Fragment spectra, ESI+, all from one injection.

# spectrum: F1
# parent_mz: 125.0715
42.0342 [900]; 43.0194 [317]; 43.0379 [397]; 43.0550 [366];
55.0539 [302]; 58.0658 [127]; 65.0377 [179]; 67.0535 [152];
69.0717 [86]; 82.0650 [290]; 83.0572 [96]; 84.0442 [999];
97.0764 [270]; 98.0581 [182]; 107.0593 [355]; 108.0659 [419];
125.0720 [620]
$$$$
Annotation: Precursor loses CO to 97.0764, HNCO to 82.0650. Ion formula probably C6H9N2O+. This spectrum alone may not be enough to confirm it. RT = 95 s

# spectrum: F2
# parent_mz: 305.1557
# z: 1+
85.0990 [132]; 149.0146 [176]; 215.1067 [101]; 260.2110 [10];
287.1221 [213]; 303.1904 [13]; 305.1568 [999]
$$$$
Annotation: Ion formula probably C12H26NaO7+. Another ion of the same compound would help confirm this. RT = 173 s

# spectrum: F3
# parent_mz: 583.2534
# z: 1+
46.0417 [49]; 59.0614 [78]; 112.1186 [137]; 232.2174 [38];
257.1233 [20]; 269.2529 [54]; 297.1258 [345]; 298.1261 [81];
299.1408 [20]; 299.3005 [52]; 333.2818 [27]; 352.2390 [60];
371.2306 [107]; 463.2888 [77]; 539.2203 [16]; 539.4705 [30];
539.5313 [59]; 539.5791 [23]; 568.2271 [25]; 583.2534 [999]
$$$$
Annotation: Peaks explained: 297.1258 C22H17O+, 257.1233 C10H17N4O4+. Ion formula probably C33H35N4O6+. RT = 196 s

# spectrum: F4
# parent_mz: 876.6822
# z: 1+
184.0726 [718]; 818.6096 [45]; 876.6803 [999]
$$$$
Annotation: Likely formula C52H94NO7P ([M+H]+, ion C52H95NO7P+). RT = 207 s

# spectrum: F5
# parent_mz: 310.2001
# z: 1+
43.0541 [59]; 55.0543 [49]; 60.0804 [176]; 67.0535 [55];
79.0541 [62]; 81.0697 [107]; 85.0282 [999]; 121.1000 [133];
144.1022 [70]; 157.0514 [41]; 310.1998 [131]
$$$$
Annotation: Fragments: 144.1022 C7H14NO2+, 121.1000 C9H13+, 85.0282 C4H5O2+, 81.0697 C6H9+, 79.0541 C6H7+, 60.0804 C3H10N+. Tentatively the lipid CAR 10:3 (C17H27NO4, [M+H]+). RT = 345 s

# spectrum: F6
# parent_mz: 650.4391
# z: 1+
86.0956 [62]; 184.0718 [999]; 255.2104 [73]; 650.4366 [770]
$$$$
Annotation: Assigned ions: 255.2104 C19H27+, 184.0718 C5H15NO4P+. Tentatively the lipid PC 25:1;O (C33H65NO9P, [M]+). RT = 356 s

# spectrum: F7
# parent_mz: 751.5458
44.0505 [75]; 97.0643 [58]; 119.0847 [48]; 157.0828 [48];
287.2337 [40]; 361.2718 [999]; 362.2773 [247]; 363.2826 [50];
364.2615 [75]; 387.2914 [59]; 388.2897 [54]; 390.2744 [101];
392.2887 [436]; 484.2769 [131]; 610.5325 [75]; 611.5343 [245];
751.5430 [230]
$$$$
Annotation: Probably PE O-38:6, C43H76NO7P, as [M+H]+. The selected precursor is its M+1 isotope peak. RT = 384 s

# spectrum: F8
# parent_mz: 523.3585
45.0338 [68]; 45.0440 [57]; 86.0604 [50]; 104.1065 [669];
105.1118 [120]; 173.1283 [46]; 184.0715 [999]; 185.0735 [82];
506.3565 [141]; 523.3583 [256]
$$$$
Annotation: Low-mass fragments fit 104.1065 C5H14NO+, 86.0604 C4H8NO+, 45.0338 C2H5O+. Possible markers: 104.1065 (choline). Formula: undetermined. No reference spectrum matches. RT = 436 s

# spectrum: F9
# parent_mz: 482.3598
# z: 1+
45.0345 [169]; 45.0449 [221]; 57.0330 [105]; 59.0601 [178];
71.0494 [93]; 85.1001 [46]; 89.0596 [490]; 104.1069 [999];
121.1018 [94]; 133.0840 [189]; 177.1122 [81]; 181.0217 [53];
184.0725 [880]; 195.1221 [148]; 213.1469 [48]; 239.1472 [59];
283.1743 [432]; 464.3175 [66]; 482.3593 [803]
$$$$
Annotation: Low-mass fragments fit 121.1018 C9H13+, 104.1069 C5H14NO+, 89.0596 C4H9O2+, 71.0494 C4H7O+, 59.0601 C2H7N2+, 57.0330 C3H5O+. Possible markers: 104.1069 (choline), 89.0596 (polyethylene glycol unit). Formula: undetermined. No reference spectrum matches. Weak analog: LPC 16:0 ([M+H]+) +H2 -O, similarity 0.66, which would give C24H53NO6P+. RT = 442 s

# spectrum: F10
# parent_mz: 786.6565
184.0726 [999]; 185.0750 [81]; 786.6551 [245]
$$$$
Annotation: Probably SM 40:2;O2, C45H89N2O6P, as [M+H]+. The selected precursor is its M+1 isotope peak. RT = 461 s

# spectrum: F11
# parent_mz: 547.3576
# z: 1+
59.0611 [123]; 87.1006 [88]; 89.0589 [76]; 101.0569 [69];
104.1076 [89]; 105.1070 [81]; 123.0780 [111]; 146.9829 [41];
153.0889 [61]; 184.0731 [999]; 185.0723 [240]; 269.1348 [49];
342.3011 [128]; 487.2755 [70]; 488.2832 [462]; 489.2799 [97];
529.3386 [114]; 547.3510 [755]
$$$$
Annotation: Precursor loses C3H9N to 488.2832. Tentatively the lipid LPC 20:3 (C28H52NO7P, [M+H]+). The selected precursor is its M+1 isotope peak. RT = 511 s

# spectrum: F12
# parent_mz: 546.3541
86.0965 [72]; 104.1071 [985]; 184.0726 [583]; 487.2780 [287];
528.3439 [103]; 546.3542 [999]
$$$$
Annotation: Precursor loses H2O to 528.3439. Peaks explained: 528.3439 C26H52NNaO6P+, 487.2780 C23H45NaO7P+, 104.1071 C5H14NO+, 86.0965 C5H12N+. Ion formula probably C26H54NNaO7P+. Likely class: Glycerophospholipids. RT = 545 s

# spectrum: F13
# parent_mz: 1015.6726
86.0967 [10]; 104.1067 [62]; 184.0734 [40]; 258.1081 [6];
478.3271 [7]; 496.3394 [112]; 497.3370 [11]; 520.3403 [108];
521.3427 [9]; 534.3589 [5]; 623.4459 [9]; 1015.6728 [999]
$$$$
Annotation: Low-mass fragments fit 104.1067 C5H14NO+, 86.0967 C5H12N+. Possible markers: 104.1067 (choline). Formula: undetermined. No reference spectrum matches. RT = 553 s

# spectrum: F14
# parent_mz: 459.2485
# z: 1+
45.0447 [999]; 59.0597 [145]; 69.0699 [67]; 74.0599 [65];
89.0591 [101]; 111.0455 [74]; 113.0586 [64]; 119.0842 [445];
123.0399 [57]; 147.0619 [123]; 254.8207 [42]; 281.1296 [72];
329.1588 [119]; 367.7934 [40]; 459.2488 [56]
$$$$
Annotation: Low-mass fragments fit 89.0591 C4H9O2+, 74.0599 C3H8NO+, 69.0699 C5H9+, 59.0597 C2H7N2+. Formula: undetermined. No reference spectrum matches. RT = 585 s

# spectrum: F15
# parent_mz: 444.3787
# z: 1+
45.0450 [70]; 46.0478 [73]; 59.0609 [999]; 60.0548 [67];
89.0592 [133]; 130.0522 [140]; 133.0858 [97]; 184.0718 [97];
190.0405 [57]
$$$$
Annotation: Low-mass fragments fit 89.0592 C4H9O2+, 59.0609 C2H7N2+. Formula candidates: C24H50N3O4+ (score 0.64, explains 76%). The first would be C24H49N3O4 as [M+H]+. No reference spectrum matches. RT = 593 s

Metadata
Sample origin: Homo sapiens
Instrument: 6545 Q-TOF LC/MS
Study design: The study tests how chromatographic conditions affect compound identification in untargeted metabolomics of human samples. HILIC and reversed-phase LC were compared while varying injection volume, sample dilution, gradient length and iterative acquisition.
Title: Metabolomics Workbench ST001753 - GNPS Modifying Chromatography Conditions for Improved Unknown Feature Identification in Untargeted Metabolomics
Tags: GNPS
